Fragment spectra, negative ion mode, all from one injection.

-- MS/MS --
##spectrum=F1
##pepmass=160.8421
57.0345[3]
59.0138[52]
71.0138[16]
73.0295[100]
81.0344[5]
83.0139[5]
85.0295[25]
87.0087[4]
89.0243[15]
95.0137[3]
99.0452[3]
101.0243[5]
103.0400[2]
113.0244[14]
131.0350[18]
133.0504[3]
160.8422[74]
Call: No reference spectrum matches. No formula scored well. The spectrum may be mixed. It comes off at 2.7 min. Collision energy 30.

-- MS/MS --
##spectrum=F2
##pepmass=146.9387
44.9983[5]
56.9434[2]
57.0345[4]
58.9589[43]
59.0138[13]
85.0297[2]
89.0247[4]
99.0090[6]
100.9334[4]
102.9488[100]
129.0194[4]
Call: Likely iron adduct ion: FeC2H3O4-. (p = 0.97). It comes off at 2.8 min. Collision energy 30.

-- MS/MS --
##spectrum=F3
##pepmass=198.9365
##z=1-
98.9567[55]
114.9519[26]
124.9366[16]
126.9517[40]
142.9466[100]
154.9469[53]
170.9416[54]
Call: Likely inorganic or metal-containing ion. (p = 0.80). It comes off at 2.8 min. Collision energy 30.

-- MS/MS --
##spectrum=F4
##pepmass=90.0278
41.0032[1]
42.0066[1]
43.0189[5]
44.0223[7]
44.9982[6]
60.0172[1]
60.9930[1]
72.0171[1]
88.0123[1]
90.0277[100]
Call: The ion is C3H5O3-. What was isolated is the M+1 isotope of that ion. (p = 0.96). It comes off at 2.8 min. Collision energy 30.

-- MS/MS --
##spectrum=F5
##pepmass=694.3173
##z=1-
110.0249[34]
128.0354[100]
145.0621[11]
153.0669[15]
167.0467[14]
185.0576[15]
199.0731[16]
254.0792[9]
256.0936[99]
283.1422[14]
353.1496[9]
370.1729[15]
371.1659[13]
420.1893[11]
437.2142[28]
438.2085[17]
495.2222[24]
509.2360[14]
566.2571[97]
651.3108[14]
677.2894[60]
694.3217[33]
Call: Best ion formula, uncertain: C29H44N9O11-. (p = 0.79). It comes off at 2.8 min. Collision energy 30.
Peak assignments: 110.0249 C5H4NO2-; 128.0354 C5H6NO3-; 145.0621 C5H9N2O3-; 153.0669 C7H9N2O2-; 167.0467 C7H7N2O3-; 256.0936 C10H14N3O5-; 420.1893 C19H26N5O6-; 438.2085 C17H32N3O10-; 509.2360 C22H33N6O8- loss of C7H11N3O3; 566.2571 C24H36N7O9- loss of C5H8N2O2; 651.3108 C28H43N8O10- loss of HNCO; 677.2894 C29H41N8O11- loss of NH3; 694.3217 C29H44N9O11- precursor

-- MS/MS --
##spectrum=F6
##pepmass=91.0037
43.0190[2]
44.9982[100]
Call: The ion is C2H3O4-. This scan alone may not settle the call. (p = 0.93). It comes off at 2.8 min. Collision energy 30.
Peak assignments: 44.9982 CHO2- loss of CH2O2

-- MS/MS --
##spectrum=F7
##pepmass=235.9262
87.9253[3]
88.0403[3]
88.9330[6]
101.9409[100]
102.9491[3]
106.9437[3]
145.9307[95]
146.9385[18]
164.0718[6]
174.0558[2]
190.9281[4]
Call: Likely inorganic or metal-containing ion. (p = 0.80). It comes off at 2.8 min. Collision energy 30.

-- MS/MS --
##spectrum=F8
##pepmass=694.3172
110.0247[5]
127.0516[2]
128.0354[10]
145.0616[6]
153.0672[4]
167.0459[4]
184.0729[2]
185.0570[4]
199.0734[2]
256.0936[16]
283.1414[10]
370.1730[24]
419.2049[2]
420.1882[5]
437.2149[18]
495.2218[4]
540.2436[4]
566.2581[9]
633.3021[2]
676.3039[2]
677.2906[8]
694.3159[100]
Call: Best ion formula, uncertain: C29H44N9O11-. (p = 0.79). It comes off at 2.8 min. Collision energy 30.
Peak assignments: 110.0247 C5H4NO2-; 127.0516 C5H7N2O2-; 128.0354 C5H6NO3-; 145.0616 C5H9N2O3-; 153.0672 C7H9N2O2-; 167.0459 C7H7N2O3-; 184.0729 C7H10N3O3-; 185.0570 C7H9N2O4-; 256.0936 C10H14N3O5-; 283.1414 C12H19N4O4-; 419.2049 C19H27N6O5-; 495.2218 C21H31N6O8- loss of C8H13N3O3; 566.2581 C24H36N7O9- loss of C5H8N2O2; 633.3021 C28H41N8O9- loss of CH3NO2; 677.2906 C29H41N8O11- loss of NH3; 694.3159 C29H44N9O11- precursor

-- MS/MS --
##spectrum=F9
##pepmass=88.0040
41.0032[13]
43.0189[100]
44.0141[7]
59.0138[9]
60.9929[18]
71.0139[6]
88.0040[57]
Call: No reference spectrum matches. No formula scored well. Mass differences fit HCN to 60.9929. By mass alone: 41.0032 C2HO-. It comes off at 2.8 min. Collision energy 30.

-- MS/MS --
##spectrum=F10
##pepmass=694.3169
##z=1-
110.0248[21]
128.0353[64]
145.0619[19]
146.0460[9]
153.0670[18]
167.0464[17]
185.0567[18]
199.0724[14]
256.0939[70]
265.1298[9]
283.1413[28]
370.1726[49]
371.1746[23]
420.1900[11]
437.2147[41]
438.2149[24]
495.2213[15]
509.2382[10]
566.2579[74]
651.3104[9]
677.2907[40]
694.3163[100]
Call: Best ion formula, uncertain: C29H44N9O11-. (p = 0.79). It comes off at 2.8 min. Collision energy 30.
Peak assignments: 110.0248 C5H4NO2-; 128.0353 C5H6NO3-; 145.0619 C5H9N2O3-; 146.0460 C5H8NO4-; 153.0670 C7H9N2O2-; 167.0464 C7H7N2O3-; 185.0567 C7H9N2O4-; 199.0724 C8H11N2O4-; 256.0939 C10H14N3O5-; 283.1413 C12H19N4O4-; 438.2149 C23H28N5O4-; 495.2213 C21H31N6O8- loss of C8H13N3O3; 566.2579 C24H36N7O9- loss of C5H8N2O2; 651.3104 C28H43N8O10- loss of HNCO; 677.2907 C29H41N8O11- loss of NH3; 694.3163 C29H44N9O11- precursor

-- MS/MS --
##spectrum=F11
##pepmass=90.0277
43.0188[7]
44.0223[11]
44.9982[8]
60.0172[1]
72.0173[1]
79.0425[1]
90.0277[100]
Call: The ion is C3H5O3-. What was isolated is the M+1 isotope of that ion. (p = 0.96). It comes off at 2.8 min. Collision energy 30.

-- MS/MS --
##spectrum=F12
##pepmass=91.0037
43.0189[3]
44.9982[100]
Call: The ion is C2H3O4-. This scan alone may not settle the call. (p = 0.93). It comes off at 2.9 min. Collision energy 30.
Peak assignments: 44.9982 CHO2- loss of CH2O2

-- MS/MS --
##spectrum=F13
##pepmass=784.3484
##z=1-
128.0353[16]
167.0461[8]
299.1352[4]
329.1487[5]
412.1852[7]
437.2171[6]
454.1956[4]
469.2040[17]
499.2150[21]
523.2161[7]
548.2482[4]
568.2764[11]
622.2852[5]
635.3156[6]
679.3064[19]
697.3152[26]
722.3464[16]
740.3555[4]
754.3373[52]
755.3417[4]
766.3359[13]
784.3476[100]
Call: Best ion formula, uncertain: C32H50N9O14-. (p = 0.79). It comes off at 2.9 min. Collision energy 30.
Peak assignments: 128.0353 C5H6NO3-; 167.0461 C7H7N2O3-; 329.1487 C14H17N8O2-; 412.1852 C18H22N9O3-; 548.2482 C24H34N7O8-; 679.3064 C29H43N8O11- loss of C3H7NO3; 697.3152 C29H45N8O12- loss of C3H5NO2; 722.3464 C31H48N9O11- loss of CH2O3; 754.3373 C31H48N9O13- loss of CH2O; 766.3359 C32H48N9O13- loss of H2O; 784.3476 C32H50N9O14- precursor

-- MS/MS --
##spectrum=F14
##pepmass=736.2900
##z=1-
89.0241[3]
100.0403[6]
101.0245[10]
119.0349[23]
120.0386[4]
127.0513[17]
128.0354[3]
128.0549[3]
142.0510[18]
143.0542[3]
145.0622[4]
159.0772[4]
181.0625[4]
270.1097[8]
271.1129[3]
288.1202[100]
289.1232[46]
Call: Likely (NAG)(DAM)-Aq, CC(=O)NC1C(OC2C(COC(C)=O)OC(O)C(NC(C)=O)C2OC(C)C(=O)NC(C)C(=O)NC(CCC(=O)O)C(N)=O)OC(CO)C(O)C1O or a close isomer (C29H47N5O17, [M-H]-). (p = 0.82). It comes off at 2.9 min. Collision energy 30.
Peak assignments: 100.0403 C4H6NO2-; 101.0245 C4H5O3-; 119.0349 C4H7O4-; 127.0513 C5H7N2O2-; 142.0510 C6H8NO3-; 270.1097 C11H16N3O5-; 288.1202 C11H18N3O6-
Structure candidates for C29H47N5O17 [M-H]-, most likely first: (NAG)(DAM)-Aq, CC(=O)NC1C(OC2C(COC(C)=O)OC(O)C(NC(C)=O)C2OC(C)C(=O)NC(C)C(=O)NC(CCC(=O)O)C(N)=O)OC(CO)C(O)C1O, p=49%; CC(=O)NC1C(OC2C(COC(C)=O)OC(O)C(NC(C)=O)C2OC(C)C(=O)NC(C)C(=O)NC(CCC(N)=O)C(=O)O)OC(CO)C(O)C1O (in silico), p=6%; other, p=45%

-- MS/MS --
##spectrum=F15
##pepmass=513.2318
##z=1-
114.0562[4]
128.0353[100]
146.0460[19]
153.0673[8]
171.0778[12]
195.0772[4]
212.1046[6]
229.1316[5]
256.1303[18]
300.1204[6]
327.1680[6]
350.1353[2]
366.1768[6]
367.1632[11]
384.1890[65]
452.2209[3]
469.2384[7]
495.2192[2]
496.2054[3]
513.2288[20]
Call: The ion is C21H33N6O9-. This scan alone may not settle the call. (p = 0.96). It comes off at 2.9 min. Collision energy 30.
Peak assignments: 114.0562 C5H8NO2-; 128.0353 C5H6NO3-; 146.0460 C5H8NO4-; 153.0673 C7H9N2O2-; 171.0778 C7H11N2O3-; 212.1046 C9H14N3O3-; 229.1316 C9H17N4O3-; 256.1303 C11H18N3O4-; 300.1204 C12H18N3O6-; 327.1680 C14H23N4O5- loss of C7H10N2O4; 366.1768 C15H28NO9- loss of C6H5N5; 367.1632 C16H23N4O6- loss of C5H10N2O3; 384.1890 C16H26N5O6- loss of C5H7NO3; 513.2288 C21H33N6O9- precursor

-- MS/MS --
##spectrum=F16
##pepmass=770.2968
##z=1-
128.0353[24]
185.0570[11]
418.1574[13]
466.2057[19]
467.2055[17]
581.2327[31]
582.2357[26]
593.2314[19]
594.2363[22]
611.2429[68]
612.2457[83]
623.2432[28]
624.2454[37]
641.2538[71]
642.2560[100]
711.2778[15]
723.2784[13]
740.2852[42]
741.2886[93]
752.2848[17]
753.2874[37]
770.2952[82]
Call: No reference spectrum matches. No formula scored well. Mass differences fit H2O to 752.2848, CH2O to 740.2852, C5H7NO3 to 641.2538. By mass alone: 128.0353 C5H6NO3-. It comes off at 2.9 min. Collision energy 30.

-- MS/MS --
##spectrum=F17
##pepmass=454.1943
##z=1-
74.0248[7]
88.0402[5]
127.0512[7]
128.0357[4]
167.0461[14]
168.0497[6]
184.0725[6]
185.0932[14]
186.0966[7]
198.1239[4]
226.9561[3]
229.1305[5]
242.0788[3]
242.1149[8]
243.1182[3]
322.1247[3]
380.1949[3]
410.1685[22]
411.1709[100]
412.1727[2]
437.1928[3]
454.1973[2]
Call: The ion is C19H28N5O8-. This scan alone may not settle the call. Much of the strong signal is not assigned to this ion. It comes off at 2.9 min. Collision energy 30.

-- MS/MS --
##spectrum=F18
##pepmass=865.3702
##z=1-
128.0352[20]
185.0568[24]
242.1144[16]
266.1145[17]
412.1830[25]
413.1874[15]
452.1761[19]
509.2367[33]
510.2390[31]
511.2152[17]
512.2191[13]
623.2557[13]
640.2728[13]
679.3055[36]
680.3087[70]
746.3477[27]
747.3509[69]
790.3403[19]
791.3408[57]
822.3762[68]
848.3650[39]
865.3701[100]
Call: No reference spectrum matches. No formula scored well. By mass alone: 128.0352 C5H6NO3-. It comes off at 2.9 min. Collision energy 30.

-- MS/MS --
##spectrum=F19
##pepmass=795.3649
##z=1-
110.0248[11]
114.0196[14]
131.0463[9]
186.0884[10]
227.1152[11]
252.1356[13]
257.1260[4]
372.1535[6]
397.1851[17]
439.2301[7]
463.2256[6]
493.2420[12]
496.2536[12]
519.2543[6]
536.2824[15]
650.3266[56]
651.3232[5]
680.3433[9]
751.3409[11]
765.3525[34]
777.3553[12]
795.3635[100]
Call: C33H51N10O13-; most likely C33H52N10O13 as [M-H]-. No structure assigned. (p = 0.87). It comes off at 2.9 min. Collision energy 30.
Peak assignments: 110.0248 C5H4NO2-; 114.0196 C4H4NO3-; 131.0463 C4H7N2O3-; 186.0884 C7H12N3O3-; 227.1152 C9H15N4O3-; 252.1356 C12H18N3O3-; 463.2256 C15H35N4O12-; 496.2536 C21H34N7O7-; 519.2543 C19H35N8O9-; 765.3525 C32H49N10O12- loss of CH2O; 777.3553 C33H49N10O12- loss of H2O; 795.3635 C33H51N10O13- precursor

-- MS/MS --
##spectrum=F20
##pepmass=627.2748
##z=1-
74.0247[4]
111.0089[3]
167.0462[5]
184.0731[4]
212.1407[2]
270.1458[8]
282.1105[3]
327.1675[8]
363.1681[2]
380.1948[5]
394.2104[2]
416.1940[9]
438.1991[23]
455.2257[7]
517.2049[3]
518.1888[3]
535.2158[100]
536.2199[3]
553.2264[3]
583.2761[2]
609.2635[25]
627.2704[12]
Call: C25H39N8O11-; most likely C25H40N8O11 as [M-H]-. No structure assigned. (p = 0.83). It comes off at 3.0 min. Collision energy 30.
Peak assignments: 74.0247 C2H4NO2-; 167.0462 C7H7N2O3-; 270.1458 C12H20N3O4-; 327.1675 C14H23N4O5-; 380.1948 C17H26N5O5-; 416.1940 C20H26N5O5-; 535.2158 C23H31N6O9- loss of C2H8N2O2; 609.2635 C25H37N8O10- loss of H2O; 627.2704 C25H39N8O11- precursor
Structure candidates for C25H40N8O11 [M-H]-, most likely first: CC(C)C(NC(=O)C1CCCN1C(=O)CNC(=O)C(CCC(N)=O)NC(=O)C(CC(=O)O)NC(=O)CN)C(=O)NCC(=O)O (in silico), p=12%; other, p=88%

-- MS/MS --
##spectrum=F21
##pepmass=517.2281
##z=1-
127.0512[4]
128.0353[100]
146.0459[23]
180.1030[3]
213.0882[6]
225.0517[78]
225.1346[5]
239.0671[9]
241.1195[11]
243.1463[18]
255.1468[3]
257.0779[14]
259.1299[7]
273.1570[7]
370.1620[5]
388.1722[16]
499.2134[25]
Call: C20H33N6O10-; most likely C20H34N6O10 as [M-H]-. No structure assigned. This scan alone may not settle the call. (p = 0.89). It comes off at 3.0 min. Collision energy 30.
Peak assignments: 127.0512 C5H7N2O2-; 128.0353 C5H6NO3-; 146.0459 C5H8NO4-; 213.0882 C9H13N2O4-; 225.0517 C9H9N2O5-; 225.1346 C9H21O6-; 239.0671 C10H11N2O5-; 241.1195 C11H17N2O4-; 243.1463 C10H19N4O3-; 257.0779 C10H13N2O6-; 259.1299 C11H19N2O5-; 273.1570 C11H21N4O4-; 370.1620 C16H24N3O7- loss of C4H9N3O3; 388.1722 C16H26N3O8- loss of C4H7N3O2

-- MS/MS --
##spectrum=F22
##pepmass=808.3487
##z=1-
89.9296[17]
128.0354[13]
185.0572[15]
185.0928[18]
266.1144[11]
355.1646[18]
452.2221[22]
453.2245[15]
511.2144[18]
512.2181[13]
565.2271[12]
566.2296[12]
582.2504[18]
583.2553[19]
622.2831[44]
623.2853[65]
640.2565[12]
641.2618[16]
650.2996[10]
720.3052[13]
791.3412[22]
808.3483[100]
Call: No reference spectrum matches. No formula scored well. By mass alone: 128.0354 C5H6NO3-. It comes off at 3.0 min. Collision energy 30.

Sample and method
Species: Lacticaseibacillus casei
Instrument: Thermo Orbitrap Exploris 120
Preparation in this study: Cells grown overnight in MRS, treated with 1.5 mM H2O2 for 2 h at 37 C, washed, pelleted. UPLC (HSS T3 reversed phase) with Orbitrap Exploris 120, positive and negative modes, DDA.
Genotype: wild type
Method: negative ion mode, reversed phase
Treatment: hydrogen peroxide oxidative stress
Medium: MRS
Material: bacterial cells
Time: 2 hours
Dose: 1.5 mM
Study: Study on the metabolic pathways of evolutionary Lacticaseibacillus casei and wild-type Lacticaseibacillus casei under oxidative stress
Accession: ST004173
